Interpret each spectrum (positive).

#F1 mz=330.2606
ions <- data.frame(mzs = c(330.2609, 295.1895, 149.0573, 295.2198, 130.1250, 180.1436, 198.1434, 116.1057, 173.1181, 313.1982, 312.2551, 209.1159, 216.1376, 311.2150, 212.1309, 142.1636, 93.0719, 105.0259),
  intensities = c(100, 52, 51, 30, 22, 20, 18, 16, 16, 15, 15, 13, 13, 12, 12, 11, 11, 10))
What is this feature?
Best ion formula, uncertain: C18H36NO4+. This scan alone may not settle the call. Some main peaks are unassigned, so the spectrum may be mixed. Elutes at 232 s.

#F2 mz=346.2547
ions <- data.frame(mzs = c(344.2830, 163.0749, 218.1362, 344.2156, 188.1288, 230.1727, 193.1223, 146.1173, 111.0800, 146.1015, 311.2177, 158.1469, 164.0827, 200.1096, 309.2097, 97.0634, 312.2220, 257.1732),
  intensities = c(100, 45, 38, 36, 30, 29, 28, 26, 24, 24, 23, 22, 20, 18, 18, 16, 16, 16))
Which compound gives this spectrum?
Neutral losses: H2O + NH3 to 311.2177. Best ion formula, uncertain: C18H36NO5+. Another ion of the same compound would help confirm this. Elutes at 232 s.

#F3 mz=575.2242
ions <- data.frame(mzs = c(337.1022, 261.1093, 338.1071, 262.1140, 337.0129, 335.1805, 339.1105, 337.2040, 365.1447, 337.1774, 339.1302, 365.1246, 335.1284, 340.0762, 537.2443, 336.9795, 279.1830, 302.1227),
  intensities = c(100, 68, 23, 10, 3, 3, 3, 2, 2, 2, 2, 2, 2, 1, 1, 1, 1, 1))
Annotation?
Main product ions: 337.1022 C18H18NaO5+, 261.1093 C13H18NaO4+. Best ion formula, uncertain: C31H36NaO9+. Confidence 0.60. Elutes at 246 s.

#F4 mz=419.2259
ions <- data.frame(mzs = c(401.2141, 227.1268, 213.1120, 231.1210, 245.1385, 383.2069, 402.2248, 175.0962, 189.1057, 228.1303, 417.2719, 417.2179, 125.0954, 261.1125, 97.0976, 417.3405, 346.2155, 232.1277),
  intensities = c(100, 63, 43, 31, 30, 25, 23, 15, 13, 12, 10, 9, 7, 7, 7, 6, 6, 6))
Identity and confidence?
Neutral losses: H2O to 401.2141, 2 H2O to 383.2069. Main product ions: 401.2141 C20H33O8+, 227.1268 C12H19O4+. Best ion formula, uncertain: C20H35O9+. Elutes at 247 s.

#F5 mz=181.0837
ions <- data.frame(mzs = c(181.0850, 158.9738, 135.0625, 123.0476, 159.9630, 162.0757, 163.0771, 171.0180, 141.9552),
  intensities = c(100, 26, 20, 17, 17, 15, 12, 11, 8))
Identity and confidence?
Best ion formula, uncertain: C10H13O3+. This scan alone may not settle the call. Elutes at 229 s.

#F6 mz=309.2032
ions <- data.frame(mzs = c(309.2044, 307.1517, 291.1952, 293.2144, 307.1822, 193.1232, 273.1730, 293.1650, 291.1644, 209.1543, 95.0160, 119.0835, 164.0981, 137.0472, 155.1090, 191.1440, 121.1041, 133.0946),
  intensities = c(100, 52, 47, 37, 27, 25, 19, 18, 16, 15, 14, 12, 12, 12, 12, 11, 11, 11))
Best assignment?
Neutral losses: H2O to 291.1952. Best ion formula, uncertain: C18H29O4+. This scan alone may not settle the call. Some main peaks are unassigned, so the spectrum may be mixed. Elutes at 242 s.

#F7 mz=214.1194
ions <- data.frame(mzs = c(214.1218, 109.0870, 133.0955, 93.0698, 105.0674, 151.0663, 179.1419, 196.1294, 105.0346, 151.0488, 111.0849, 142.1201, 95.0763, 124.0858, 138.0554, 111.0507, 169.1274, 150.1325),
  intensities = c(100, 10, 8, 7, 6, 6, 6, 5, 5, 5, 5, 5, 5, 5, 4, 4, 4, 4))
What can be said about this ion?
Composition C12H17NNaO+; not identified further. Another ion of the same compound would help confirm this. Elutes at 230 s.

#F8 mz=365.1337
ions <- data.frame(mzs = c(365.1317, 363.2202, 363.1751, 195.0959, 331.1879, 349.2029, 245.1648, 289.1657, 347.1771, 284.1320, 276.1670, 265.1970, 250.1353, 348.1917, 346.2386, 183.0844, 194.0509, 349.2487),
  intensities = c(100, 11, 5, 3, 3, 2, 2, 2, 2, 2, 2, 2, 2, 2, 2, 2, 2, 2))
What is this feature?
Composition C20H22NaO5+; not identified further. Another ion of the same compound would help confirm this. Elutes at 231 s.

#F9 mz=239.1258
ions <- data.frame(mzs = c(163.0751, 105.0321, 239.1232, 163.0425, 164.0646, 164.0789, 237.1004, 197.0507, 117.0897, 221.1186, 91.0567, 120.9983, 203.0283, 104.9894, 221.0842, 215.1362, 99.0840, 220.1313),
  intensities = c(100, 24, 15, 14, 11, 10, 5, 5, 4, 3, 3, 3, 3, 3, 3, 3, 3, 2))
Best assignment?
Likely formula C13H18O4 ([M+H]+, ion C13H19O4+). Class: Benzene and substituted derivatives. This scan alone may not settle the call. Confidence 0.92. Elutes at 240 s.
Ranked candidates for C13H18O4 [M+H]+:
1-(2-hydroxypropoxy)propan-2-yl benzoate, CC(O)COCC(C)OC(=O)c1ccccc1 (17%)
1-(1-hydroxypropan-2-yloxy)propan-2-yl benzoate, CC(CO)OCC(C)OC(=O)c1ccccc1 (8%)
2-(2-hydroxypropoxy)propyl benzoate, CC(O)COC(C)COC(=O)c1ccccc1 (8%)
3-(3-hydroxypropoxy)propyl benzoate, O=C(OCCCOCCCO)c1ccccc1 (5%)
2-(1-hydroxypropan-2-yloxy)propyl benzoate, CC(CO)OC(C)COC(=O)c1ccccc1 (4%)
other (58%)

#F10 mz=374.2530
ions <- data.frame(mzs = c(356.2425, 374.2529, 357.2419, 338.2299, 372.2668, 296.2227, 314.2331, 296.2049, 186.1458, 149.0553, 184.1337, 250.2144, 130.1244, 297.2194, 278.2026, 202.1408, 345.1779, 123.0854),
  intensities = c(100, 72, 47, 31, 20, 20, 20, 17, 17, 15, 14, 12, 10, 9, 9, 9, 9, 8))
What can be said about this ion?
Neutral losses: H2O to 356.2425, C2H4O2 to 314.2331, C6H6 to 296.2049. Fragments: 356.2425 C19H34NO5+, 338.2299 C19H32NO4+, 314.2331 C17H32NO4+, 296.2227 C17H30NO3+, 296.2049 C13H30NO6+, 184.1337 C10H18NO2+. Best ion formula, uncertain: C19H36NO6+. Confidence 0.54. Elutes at 228 s.

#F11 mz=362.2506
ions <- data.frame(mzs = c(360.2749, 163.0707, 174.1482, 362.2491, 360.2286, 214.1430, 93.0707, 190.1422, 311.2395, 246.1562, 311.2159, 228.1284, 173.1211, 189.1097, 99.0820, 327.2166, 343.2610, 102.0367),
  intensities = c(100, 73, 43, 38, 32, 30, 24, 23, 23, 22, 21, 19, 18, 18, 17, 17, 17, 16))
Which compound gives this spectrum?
Neutral losses: H2O + NH3 to 327.2166. Low-mass fragments fit 99.0820 C6H11O+, 93.0707 C7H9+. Formula: undetermined. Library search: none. Elutes at 232 s.

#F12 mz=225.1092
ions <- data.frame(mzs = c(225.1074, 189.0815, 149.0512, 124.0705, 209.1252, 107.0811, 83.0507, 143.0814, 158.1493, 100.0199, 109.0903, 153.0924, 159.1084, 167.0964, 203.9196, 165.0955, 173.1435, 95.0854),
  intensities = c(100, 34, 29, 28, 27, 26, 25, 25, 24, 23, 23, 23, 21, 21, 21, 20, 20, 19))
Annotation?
Composition C10H18NaO4+; not identified further. Another ion of the same compound would help confirm this. Some main peaks are unassigned, so the spectrum may be mixed. Elutes at 235 s.

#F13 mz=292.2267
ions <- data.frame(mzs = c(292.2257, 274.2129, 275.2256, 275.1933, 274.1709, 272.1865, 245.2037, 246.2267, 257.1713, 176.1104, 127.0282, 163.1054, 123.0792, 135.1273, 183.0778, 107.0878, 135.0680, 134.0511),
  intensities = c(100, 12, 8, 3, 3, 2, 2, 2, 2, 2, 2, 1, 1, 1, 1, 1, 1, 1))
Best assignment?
Best ion formula, uncertain: C18H30NO2+. Elutes at 237 s.

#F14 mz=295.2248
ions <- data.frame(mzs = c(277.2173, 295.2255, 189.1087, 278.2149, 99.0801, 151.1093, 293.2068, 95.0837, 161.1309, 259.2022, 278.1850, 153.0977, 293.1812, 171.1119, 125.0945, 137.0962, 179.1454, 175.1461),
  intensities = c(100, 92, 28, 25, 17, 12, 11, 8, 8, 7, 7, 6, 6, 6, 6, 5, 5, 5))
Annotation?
Neutral losses: H2O to 277.2173. Likely formula C18H30O3 ([M+H]+, ion C18H31O3+). Class: Fatty Acyls. Confidence 0.89. Elutes at 251 s.

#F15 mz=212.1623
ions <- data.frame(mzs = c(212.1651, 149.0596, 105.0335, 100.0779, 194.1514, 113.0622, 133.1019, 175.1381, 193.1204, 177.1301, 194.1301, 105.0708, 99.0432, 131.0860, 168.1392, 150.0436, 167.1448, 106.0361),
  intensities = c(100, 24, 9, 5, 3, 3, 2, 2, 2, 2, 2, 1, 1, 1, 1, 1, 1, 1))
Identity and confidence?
Neutral losses: H2O to 194.1514. Best ion formula, uncertain: C12H22NO2+. This scan alone may not settle the call. Elutes at 236 s.

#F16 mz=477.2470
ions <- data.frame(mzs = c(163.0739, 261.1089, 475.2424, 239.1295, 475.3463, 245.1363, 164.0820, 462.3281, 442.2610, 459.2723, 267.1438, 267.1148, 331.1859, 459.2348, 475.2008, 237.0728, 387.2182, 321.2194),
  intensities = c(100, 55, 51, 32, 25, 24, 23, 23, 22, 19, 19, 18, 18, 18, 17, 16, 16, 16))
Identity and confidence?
Neutral losses: H2O to 459.2348. Best ion formula, uncertain: C26H37O8+. This scan alone may not settle the call. Some main peaks are unassigned, so the spectrum may be mixed. Elutes at 249 s.

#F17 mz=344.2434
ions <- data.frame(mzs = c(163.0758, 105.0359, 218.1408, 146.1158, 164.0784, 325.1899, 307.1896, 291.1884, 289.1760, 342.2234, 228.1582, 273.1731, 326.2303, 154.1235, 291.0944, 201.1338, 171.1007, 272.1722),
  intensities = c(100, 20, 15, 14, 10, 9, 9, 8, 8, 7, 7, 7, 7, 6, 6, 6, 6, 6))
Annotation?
Best ion formula, uncertain: C18H34NO5+. The call may need more than this one scan. Confidence 0.53. Elutes at 233 s.

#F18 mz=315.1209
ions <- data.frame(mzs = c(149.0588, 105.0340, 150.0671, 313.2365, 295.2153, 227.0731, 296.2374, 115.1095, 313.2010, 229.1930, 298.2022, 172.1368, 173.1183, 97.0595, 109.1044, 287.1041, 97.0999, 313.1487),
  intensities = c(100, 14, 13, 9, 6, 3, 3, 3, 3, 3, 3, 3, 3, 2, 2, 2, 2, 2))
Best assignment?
Likely formula C18H18O5 ([M+H]+, ion C18H19O5+). This scan alone may not settle the call. Confidence 0.76. Elutes at 233 s.
Ranked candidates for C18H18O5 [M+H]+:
Diethylene glycol dibenzoate, O=C(OCCOCCOC(=O)c1ccccc1)c1ccccc1 (31%)
other (69%)

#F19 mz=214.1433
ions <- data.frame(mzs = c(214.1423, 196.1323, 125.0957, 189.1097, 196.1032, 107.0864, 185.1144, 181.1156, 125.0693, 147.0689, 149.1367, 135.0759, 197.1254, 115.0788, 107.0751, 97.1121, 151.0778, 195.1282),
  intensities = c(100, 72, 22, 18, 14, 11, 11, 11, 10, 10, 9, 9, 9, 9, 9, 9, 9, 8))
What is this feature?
Neutral losses: H2O to 196.1323. Fragments: 196.1323 C11H18NO2+, 125.0957 C8H13O+. Best ion formula, uncertain: C11H20NO3+. Elutes at 246 s.

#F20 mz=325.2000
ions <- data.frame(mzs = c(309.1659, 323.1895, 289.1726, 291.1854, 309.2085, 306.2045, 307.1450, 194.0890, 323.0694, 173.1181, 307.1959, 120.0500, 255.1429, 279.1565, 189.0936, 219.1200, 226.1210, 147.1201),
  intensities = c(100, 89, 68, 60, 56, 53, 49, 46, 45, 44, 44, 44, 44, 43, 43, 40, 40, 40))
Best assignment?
Best ion formula, uncertain: C18H29O5+. This scan alone may not settle the call. Some main peaks are unassigned, so the spectrum may be mixed. Elutes at 226 s.

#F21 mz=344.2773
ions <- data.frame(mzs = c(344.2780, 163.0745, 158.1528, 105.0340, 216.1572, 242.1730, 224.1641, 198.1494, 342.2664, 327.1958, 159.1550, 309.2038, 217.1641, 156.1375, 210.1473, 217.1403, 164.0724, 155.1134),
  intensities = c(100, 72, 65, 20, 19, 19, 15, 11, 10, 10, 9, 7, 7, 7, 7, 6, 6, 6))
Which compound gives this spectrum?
Best ion formula, uncertain: C19H38NO4+. This scan alone may not settle the call. Confidence 0.81. Elutes at 240 s.

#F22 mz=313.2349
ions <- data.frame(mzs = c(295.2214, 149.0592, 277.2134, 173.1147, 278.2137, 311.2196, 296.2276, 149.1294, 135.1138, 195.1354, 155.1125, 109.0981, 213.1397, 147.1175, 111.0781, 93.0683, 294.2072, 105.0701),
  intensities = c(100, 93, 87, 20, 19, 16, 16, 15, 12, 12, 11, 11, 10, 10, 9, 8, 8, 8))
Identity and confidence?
Neutral losses: 2 H2O to 277.2134. Composition C18H33O4+; not identified further. This scan alone may not settle the call. Elutes at 250 s.

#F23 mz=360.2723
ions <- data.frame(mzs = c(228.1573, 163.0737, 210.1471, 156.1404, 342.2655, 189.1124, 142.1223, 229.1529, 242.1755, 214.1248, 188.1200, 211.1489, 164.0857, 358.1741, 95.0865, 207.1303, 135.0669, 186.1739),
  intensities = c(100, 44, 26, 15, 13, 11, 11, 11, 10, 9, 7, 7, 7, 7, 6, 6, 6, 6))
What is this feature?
Neutral losses: H2O to 342.2655. Best ion formula, uncertain: C19H38NO5+. This scan alone may not settle the call. Confidence 0.84. Elutes at 250 s.

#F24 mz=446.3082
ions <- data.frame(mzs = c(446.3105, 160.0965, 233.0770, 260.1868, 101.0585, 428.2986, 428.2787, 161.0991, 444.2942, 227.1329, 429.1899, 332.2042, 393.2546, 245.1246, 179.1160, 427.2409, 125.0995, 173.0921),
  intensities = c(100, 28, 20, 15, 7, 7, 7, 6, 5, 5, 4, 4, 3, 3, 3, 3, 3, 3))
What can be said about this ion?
Neutral losses: H2O to 428.2986. Formula candidates: C21H45NNaO7+ (76% of fragment height). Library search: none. Elutes at 226 s.

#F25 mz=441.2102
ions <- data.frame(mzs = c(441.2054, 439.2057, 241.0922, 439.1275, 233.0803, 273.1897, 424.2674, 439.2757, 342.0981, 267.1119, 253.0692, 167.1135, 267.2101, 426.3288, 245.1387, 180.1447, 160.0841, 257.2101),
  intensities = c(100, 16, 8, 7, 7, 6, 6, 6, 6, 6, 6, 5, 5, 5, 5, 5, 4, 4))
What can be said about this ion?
Composition C20H34NaO9+; not identified further. Another ion of the same compound would help confirm this. Elutes at 244 s.

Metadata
Source: Homo sapiens
Acquired on: maXis
Method: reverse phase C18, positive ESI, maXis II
Material: skin swab
Clinical group: deceased
Extract: 80% methanol
Treatment: decomposition of donor body outdoors
Project: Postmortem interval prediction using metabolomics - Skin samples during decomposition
